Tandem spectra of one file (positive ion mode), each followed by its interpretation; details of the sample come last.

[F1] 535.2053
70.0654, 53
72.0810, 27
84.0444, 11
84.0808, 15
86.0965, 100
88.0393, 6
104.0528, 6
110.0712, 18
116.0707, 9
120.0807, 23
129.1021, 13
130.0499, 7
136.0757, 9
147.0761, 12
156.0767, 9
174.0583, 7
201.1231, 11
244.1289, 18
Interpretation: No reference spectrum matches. Formula: undetermined. Low-mass fragments fit 147.0761 C5H11N2O3+, 136.0757 C8H10NO+, 130.0499 C5H8NO3+, 120.0807 C8H10N+, 116.0707 C5H10NO2+, 88.0393 C3H6NO2+, 86.0965 C5H12N+, 84.0808 C5H10N+, 84.0444 C4H6NO+, 72.0810 C4H10N+, 70.0654 C4H8N+. RT = 2.1 min

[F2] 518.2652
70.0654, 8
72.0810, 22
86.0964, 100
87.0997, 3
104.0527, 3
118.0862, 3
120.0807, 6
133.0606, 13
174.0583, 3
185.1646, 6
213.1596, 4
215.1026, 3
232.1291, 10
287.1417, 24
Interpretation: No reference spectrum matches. Formula: undetermined. Low-mass fragments fit 120.0807 C8H10N+, 86.0964 C5H12N+, 72.0810 C4H10N+, 70.0654 C4H8N+. RT = 2.1 min

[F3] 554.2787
70.0654, 100 = C4H8N+
72.0810, 21 = C4H10N+
84.0444, 11 = C4H6NO+
84.0808, 24 = C5H10N+
86.0965, 59 = C5H12N+
110.0712, 22
116.0705, 13 = C5H10NO2+
120.0806, 24 = C8H10N+
126.0548, 11 = C6H8NO2+
129.1021, 16
136.0756, 19 = C8H10NO+
156.0765, 13
183.1491, 12
229.1545, 15
263.1390, 12
342.1272, 19
455.2109, 26
554.2802, 61 = precursor
Interpretation: Tentative composition C22H45NNaO13+. Another ion of the same compound would help confirm this. (p = 0.81). RT = 2.1 min

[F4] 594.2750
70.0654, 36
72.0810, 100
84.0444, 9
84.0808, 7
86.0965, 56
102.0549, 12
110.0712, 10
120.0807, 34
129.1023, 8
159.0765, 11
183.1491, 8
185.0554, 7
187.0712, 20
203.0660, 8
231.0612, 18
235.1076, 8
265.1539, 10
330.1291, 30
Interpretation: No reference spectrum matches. Formula: undetermined. Low-mass fragments fit 159.0765 C6H11N2O3+, 129.1023 C6H13N2O+, 120.0807 C8H10N+, 110.0712 C5H8N3+, 102.0549 C4H8NO2+, 86.0965 C5H12N+, 84.0808 C5H10N+, 84.0444 C4H6NO+, 72.0810 C4H10N+, 70.0654 C4H8N+. RT = 2.2 min

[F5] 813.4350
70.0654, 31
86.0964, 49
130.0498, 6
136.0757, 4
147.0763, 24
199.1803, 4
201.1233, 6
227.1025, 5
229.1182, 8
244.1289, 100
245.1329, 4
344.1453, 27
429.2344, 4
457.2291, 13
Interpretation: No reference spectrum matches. Formula: undetermined. Low-mass fragments fit 147.0763 C5H11N2O3+, 130.0498 C5H8NO3+, 86.0964 C5H12N+, 70.0654 C4H8N+. RT = 2.2 min

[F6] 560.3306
72.0809, 19 = C4H10N+
86.0964, 100 = C5H12N+
144.0653, 5 = C6H10NO3+
185.1646, 6 = C10H21N2O+
189.0867, 7 = C7H13N2O4+
199.0710, 13 = C8H11N2O4+
213.1595, 4 = C11H21N2O2+
217.0817, 11 = C8H13N2O5+
231.1700, 8 = C11H23N2O3+
284.1597, 3
312.1543, 25 = C14H22N3O5+
330.1652, 14 = C14H24N3O6+
429.2343, 3
Interpretation: Likely formula C25H45N5O9 ([M+H]+, ion C25H46N5O9+). Likely class: Carboxylic acids and derivatives. (p = 0.86). RT = 2.2 min

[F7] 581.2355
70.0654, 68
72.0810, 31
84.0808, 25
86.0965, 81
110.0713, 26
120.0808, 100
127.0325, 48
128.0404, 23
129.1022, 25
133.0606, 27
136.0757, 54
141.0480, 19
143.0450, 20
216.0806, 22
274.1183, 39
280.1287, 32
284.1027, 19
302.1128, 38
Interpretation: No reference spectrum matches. Formula: undetermined. Low-mass fragments fit 143.0450 C5H7N2O3+, 136.0757 C8H10NO+, 129.1022 C6H13N2O+, 120.0808 C8H10N+, 86.0965 C5H12N+, 84.0808 C5H10N+, 72.0810 C4H10N+, 70.0654 C4H8N+. RT = 2.2 min

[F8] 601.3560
70.0654, 65 = C4H8N+
72.0810, 25 = C4H10N+
84.0445, 8 = C4H6NO+
84.0808, 13 = C5H10N+
86.0965, 100 = C5H12N+
120.0807, 18 = C8H10N+
129.1021, 8 = C6H13N2O+
159.0766, 22 = C6H11N2O3+
183.1490, 12 = C10H19N2O+
185.1647, 8 = C10H21N2O+
187.0713, 79 = C7H11N2O4+
208.1085, 9 = C10H14N3O2+
211.1437, 9 = C11H19N2O2+
213.0870, 14
217.1337, 13 = C13H17N2O+
258.1081, 76 = C10H16N3O5+
300.1546, 10 = C13H22N3O5+
371.1923, 27 = C16H27N4O6+
Interpretation: Tentative composition C27H49N6O9+. Another ion of the same compound would help confirm this. (p = 0.70). RT = 2.3 min

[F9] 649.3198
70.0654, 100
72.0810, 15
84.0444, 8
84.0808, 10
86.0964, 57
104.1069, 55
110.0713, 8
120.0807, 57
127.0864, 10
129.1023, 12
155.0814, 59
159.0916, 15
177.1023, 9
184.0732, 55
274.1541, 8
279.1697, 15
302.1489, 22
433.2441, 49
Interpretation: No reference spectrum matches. Formula: undetermined. Low-mass fragments fit 159.0916 C10H11N2+, 129.1023 C6H13N2O+, 120.0807 C8H10N+, 104.1069 C5H14NO+, 86.0964 C5H12N+, 84.0808 C5H10N+, 84.0444 C4H6NO+, 72.0810 C4H10N+, 70.0654 C4H8N+. RT = 2.3 min

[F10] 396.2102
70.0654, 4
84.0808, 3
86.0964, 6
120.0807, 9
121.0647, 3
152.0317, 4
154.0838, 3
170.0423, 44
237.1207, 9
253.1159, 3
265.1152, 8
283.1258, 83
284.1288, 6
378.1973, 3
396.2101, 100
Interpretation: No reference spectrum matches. Ranked ion formulas (unconfirmed): C17H31N3NaO6+ (92% of fragment height). Low-mass fragments fit 120.0807 C8H10N+, 86.0964 C5H12N+. RT = 2.3 min

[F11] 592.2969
70.0654, 100 = C4H8N+
72.0810, 10 = C4H10N+
73.0286, 12 = C3H5O2+
84.0444, 17 = C4H6NO+
84.0808, 14 = C5H10N+
86.0965, 32 = C5H12N+
102.0549, 24 = C4H8NO2+
104.1069, 10 = C5H14NO+
115.0501, 9 = C4H7N2O2+
120.0807, 44 = C8H10N+
129.1021, 18 = C6H13N2O+
130.0498, 18 = C5H8NO3+
147.0762, 17 = C5H11N2O3+
184.0732, 9
217.1337, 42 = C13H17N2O+
245.1283, 28 = C14H17N2O2+
279.1698, 12 = C15H23N2O3+
376.2229, 37 = C20H30N3O4+
Interpretation: Likely formula C28H41N5O9 ([M+H]+, ion C28H42N5O9+). Likely class: Polypeptides. (p = 0.78). RT = 2.3 min.
Structure candidates for C28H41N5O9 [M+H]+, most likely first: CCC(C)C(NC(=O)C1CCCN1C(=O)C(N)CCC(=O)O)C(=O)NC(Cc1ccc(O)cc1)C(=O)NC(C)C(=O)O, p=0.13 | CC(C)CC(NC(=O)C(Cc1ccccc1)NC(=O)C1CCCN1C(=O)C(NC(=O)C(N)CC(=O)O)C(C)O)C(=O)O (in silico), p=0.05 | none of these, p=0.82

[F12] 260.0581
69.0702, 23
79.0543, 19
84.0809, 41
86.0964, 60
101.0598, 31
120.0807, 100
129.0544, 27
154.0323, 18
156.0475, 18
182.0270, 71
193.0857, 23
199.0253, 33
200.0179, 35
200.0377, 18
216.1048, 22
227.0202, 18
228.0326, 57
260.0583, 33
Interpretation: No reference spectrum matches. Ranked ion formulas (unconfirmed): C10H14NO5S+ (77% of fragment height). The first would be C10H13NO5S as [M+H]+. Assuming C10H14NO5S+: main product ions: 228.0326 C9H10NO4S+, 200.0377 C8H10NO3S+, 182.0270 C8H8NO2S+, 156.0475 C7H10NOS+, 154.0323 C7H8NOS+, 129.0544 C6H9O3+, 120.0807 C8H10N+, 101.0598 C5H9O2+, 84.0809 C5H10N+, 79.0543 C6H7+, 69.0702 C5H9+. Losses from the precursor: CH4O to 228.0326, C2H4O2 to 200.0377. RT = 2.4 min

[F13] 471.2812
69.0701, 5 = C5H9+
70.0654, 32 = C4H8N+
72.0811, 6 = C4H10N+
84.0808, 6 = C5H10N+
86.0965, 100 = C5H12N+
104.0527, 7
104.1070, 6 = C5H14NO+
118.0862, 9 = C5H12NO2+
120.0809, 8 = C8H10N+
127.0322, 6
130.0863, 24 = C6H12NO2+
133.0318, 5
146.1173, 6 = C7H16NO2+
150.0583, 10
185.0923, 16 = C8H13N2O3+
196.0605, 7 = C9H10NO4+
213.0872, 18 = C9H13N2O4+
326.1706, 12 = C15H24N3O5+
Interpretation: Likely formula C22H38N4O7 ([M+H]+, ion C22H39N4O7+). This scan alone may not settle the call. (p = 0.89). RT = 2.4 min

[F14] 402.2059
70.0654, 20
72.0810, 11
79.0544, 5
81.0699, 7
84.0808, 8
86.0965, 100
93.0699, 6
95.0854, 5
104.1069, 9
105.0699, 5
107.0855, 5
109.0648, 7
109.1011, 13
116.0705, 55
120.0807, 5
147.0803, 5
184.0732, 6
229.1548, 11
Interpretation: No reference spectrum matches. Ranked ion formulas (unconfirmed): C26H28NO3+ (91% of fragment height). Assuming C26H28NO3+: peaks explained: 147.0803 C10H11O+, 120.0807 C8H10N+, 116.0705 C5H10NO2+, 109.1011 C8H13+, 109.0648 C7H9O+, 107.0855 C8H11+, 105.0699 C8H9+, 104.1069 C5H14NO+, 95.0854 C7H11+, 93.0699 C7H9+, 86.0965 C5H12N+, 84.0808 C5H10N+, 81.0699 C6H9+, 79.0544 C6H7+, 72.0810 C4H10N+, 70.0654 C4H8N+. RT = 2.4 min

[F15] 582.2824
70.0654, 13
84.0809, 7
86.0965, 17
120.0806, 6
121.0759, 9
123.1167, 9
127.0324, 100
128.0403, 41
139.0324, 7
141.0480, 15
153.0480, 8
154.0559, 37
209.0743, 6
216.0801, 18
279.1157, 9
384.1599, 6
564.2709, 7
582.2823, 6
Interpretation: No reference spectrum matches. Ranked ion formulas (unconfirmed): C28H44N3O8S+ (97% of fragment height). Low-mass fragments fit 123.1167 C9H15+, 121.0759 C7H9N2+, 120.0806 C8H10N+, 86.0965 C5H12N+, 84.0809 C5H10N+, 70.0654 C4H8N+. RT = 2.5 min

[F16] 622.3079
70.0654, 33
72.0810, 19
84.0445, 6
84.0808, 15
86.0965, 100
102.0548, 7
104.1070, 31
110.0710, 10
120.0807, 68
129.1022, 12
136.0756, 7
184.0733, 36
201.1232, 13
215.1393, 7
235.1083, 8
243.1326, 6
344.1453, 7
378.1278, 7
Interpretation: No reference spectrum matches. Formula: undetermined. Low-mass fragments fit 136.0756 C8H10NO+, 120.0807 C8H10N+, 110.0710 C5H8N3+, 104.1070 C5H14NO+, 102.0548 C4H8NO2+, 86.0965 C5H12N+, 84.0808 C5H10N+, 84.0445 C4H6NO+, 72.0810 C4H10N+, 70.0654 C4H8N+. RT = 2.5 min

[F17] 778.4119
70.0654, 86 = C4H8N+
72.0810, 22 = C4H10N+
84.0447, 17 = C4H6NO+
84.0808, 16 = C5H10N+
86.0965, 74 = C5H12N+
104.1068, 13 = C5H14NO+
110.0711, 10 = C5H8N3+
120.0807, 20 = C8H10N+
129.0656, 11 = C5H9N2O2+
129.1021, 17 = C6H13N2O+
169.1334, 85 = C9H17N2O+
184.0739, 12 = C10H8N4+•
197.1284, 100 = C10H17N2O2+
260.1388, 18 = C14H18N3O2+
288.1340, 28 = C15H18N3O3+
295.1640, 23 = C15H23N2O4+
310.2119, 29 = C16H28N3O3+
491.2870, 29 = C25H39N4O6+
Interpretation: Likely formula C40H55N7O9 ([M+H]+, ion C40H56N7O9+). This scan alone may not settle the call. (p = 0.70). RT = 2.6 min.
Structure candidates for C40H55N7O9 [M+H]+, most likely first: CCC(C)C(N)C(=O)NC(C(=O)NC(Cc1ccc(O)cc1)C(=O)N1CCCC1C(=O)NC(Cc1c[nH]c2ccccc12)C(=O)NC(C(=O)O)C(C)O)C(C)C, p=0.07 | CC(C)CC(N)C(=O)NC(C(=O)NC(Cc1ccc(O)cc1)C(=O)N1CCCC1C(=O)NC(Cc1c[nH]c2ccccc12)C(=O)NC(C(=O)O)C(C)O)C(C)C (in silico), p=0.03 | none of these, p=0.90

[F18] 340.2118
59.0495, 1 = C3H7O+
69.0702, 1 = C5H9+
81.0698, 1 = C6H9+
84.0808, 1 = C5H10N+
86.0964, 1 = C5H12N+
104.1069, 1 = C5H14NO+
109.0648, 1 = C7H9O+
130.1228, 1 = C7H16NO+
140.0706, 1 = C7H10NO2+
172.0968, 2 = C8H14NO3+
180.1383, 1 = C11H18NO+
198.1851, 11 = C12H24NO+
206.1537, 1 = C13H20NO+
224.1646, 1 = C13H22NO2+
256.1902, 2 = C14H26NO3+ (loss of C4H4O2)
284.1850, 1 = C15H26NO4+ (loss of C3H4O)
296.2213, 1 = C17H30NO3+ (loss of CO2)
340.2120, 100 = precursor
Interpretation: Tentative composition C18H30NO5+. (p = 0.84). RT = 2.6 min.
Structure candidates for C18H26O5 [M+NH4]+, most likely first: Zeranol, CC1CCCC(O)CCCCCc2cc(O)cc(O)c2C(=O)O1, p=0.10 | none of these, p=0.90

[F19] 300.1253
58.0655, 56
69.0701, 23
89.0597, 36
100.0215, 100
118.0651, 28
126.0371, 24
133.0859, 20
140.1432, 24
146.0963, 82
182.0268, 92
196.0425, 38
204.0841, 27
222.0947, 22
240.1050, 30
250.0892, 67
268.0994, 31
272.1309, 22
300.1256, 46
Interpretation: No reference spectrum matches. Ranked ion formulas (unconfirmed): C14H22NO4S+ (100% of fragment height). The first would be C14H21NO4S as [M+H]+. Assuming C14H22NO4S+: peaks explained: 272.1309 C13H22NO3S+, 268.0994 C13H18NO3S+, 250.0892 C13H16NO2S+, 240.1050 C12H18NO2S+, 222.0947 C12H16NOS+, 204.0841 C12H14NS+, 196.0425 C9H10NO2S+, 182.0268 C8H8NO2S+, 146.0963 C10H12N+, 140.1432 C9H18N+, 126.0371 C6H8NS+, 118.0651 C8H8N+, 100.0215 C4H6NS+, 69.0701 C5H9+, 58.0655 C3H8N+. Losses from the precursor: CO to 272.1309, CH4O to 268.0994, C2H4O2 to 240.1050. RT = 2.6 min

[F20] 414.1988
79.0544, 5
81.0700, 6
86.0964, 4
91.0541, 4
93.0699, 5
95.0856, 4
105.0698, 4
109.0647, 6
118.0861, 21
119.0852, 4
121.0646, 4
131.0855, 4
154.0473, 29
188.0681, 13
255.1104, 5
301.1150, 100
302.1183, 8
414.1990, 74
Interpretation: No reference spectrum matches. Formula: undetermined. Low-mass fragments fit 118.0861 C5H12NO2+, 93.0699 C7H9+, 81.0700 C6H9+. RT = 2.6 min

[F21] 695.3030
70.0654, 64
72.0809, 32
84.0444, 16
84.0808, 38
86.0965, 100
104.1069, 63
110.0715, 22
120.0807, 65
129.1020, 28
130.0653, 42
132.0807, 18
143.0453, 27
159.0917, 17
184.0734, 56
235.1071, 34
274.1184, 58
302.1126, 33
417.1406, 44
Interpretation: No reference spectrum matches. Formula: undetermined. Low-mass fragments fit 159.0917 C10H11N2+, 132.0807 C9H10N+, 130.0653 C9H8N+, 120.0807 C8H10N+, 104.1069 C5H14NO+, 86.0965 C5H12N+, 84.0808 C5H10N+, 84.0444 C4H6NO+, 72.0809 C4H10N+, 70.0654 C4H8N+. RT = 2.7 min

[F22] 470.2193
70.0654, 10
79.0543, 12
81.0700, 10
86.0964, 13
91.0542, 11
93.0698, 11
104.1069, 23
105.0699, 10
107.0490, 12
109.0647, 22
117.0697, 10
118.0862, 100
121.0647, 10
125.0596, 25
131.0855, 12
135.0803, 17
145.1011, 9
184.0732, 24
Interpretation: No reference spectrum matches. Ranked ion formulas (unconfirmed): C23H36NO7S+ (100% of fragment height). Assuming C23H36NO7S+: fragments: 145.1011 C11H13+, 135.0803 C9H11O+, 131.0855 C10H11+, 125.0596 C7H9O2+, 121.0647 C8H9O+, 118.0862 C5H12NO2+, 117.0697 C9H9+, 109.0647 C7H9O+, 107.0490 C7H7O+, 105.0699 C8H9+, 104.1069 C5H14NO+, 93.0698 C7H9+, 91.0542 C7H7+, 86.0964 C5H12N+, 81.0700 C6H9+, 79.0543 C6H7+, 70.0654 C4H8N+. RT = 2.7 min

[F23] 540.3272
60.0812, 4 = C3H10N+
86.0965, 17 = C5H12N+
104.1069, 59 = C5H14NO+
118.0861, 3
124.9997, 5 = C2H6O4P+
148.0038, 12
149.9991, 4
184.0733, 100 = C5H15NO4P+
504.3116, 7
522.3224, 8
Interpretation: Likely formula C25H50NO9P ([M+H]+, ion C25H51NO9P+). Likely class: Glycerophospholipids. (p = 0.82). RT = 2.9 min

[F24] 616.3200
60.0812, 6 = C3H10N+
86.0965, 23 = C5H12N+
104.1069, 75 = C5H14NO+
124.9998, 8 = C2H6O4P+
184.0733, 100 = C5H15NO4P+
185.0767, 4
598.3135, 3
616.3219, 5 = precursor
Interpretation: Tentatively the lipid LPC 22:6;O3 (C30H50NO10P, [M+H]+). (p = 0.67). RT = 2.9 min

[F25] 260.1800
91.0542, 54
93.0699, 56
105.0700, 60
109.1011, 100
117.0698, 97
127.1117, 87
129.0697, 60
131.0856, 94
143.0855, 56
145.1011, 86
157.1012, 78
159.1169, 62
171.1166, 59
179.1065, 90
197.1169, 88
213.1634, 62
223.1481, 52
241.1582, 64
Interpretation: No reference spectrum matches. Formula: undetermined. Low-mass fragments fit 127.1117 C8H15O+, 109.1011 C8H13+. RT = 3.1 min

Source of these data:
Source given for the study: environmental samples
Instrument: Q Exactive
Preparation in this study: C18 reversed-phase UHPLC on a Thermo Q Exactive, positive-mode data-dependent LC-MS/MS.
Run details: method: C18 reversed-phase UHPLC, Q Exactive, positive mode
Title: EMP 500 Metabolomics
